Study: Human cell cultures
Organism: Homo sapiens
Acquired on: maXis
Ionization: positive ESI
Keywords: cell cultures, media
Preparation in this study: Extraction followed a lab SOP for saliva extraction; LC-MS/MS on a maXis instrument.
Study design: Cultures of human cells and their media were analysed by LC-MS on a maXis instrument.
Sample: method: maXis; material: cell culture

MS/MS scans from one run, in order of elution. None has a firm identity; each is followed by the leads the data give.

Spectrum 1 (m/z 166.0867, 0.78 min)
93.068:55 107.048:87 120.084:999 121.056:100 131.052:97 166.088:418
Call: Composition C9H12NO2+; not identified further.

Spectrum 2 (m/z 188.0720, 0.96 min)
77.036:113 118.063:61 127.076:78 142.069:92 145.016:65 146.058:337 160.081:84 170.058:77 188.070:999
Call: Composition C11H10NO2+; not identified further.

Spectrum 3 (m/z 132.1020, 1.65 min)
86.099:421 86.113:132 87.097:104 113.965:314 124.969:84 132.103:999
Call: Best ion formula, uncertain: C6H14NO2+.

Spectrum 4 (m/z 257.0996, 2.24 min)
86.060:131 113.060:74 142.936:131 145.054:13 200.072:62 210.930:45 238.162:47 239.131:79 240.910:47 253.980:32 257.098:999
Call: Composition C10H18NaO6+; not identified further. This ion alone may not settle the call.

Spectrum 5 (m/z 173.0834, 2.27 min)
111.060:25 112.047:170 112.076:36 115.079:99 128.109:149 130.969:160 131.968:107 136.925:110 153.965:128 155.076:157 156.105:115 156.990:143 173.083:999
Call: Composition C8H13O4+; not identified further. May be an in-source fragment.

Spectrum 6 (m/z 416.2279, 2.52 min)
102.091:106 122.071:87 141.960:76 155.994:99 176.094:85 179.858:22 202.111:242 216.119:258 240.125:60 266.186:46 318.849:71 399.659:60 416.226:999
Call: Best ion formula, uncertain: C20H34NO8+. This scan alone may not settle the call.

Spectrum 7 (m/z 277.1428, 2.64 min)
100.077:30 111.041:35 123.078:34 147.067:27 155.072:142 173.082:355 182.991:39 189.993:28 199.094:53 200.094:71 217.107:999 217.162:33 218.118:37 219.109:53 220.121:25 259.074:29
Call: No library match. Candidate ion formulas, none certain: C11H21N2O6+ 0.09.

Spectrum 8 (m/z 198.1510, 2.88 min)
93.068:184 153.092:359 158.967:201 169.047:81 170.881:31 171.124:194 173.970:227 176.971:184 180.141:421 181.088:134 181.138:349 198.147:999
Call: Best ion formula, uncertain: C11H20NO2+.
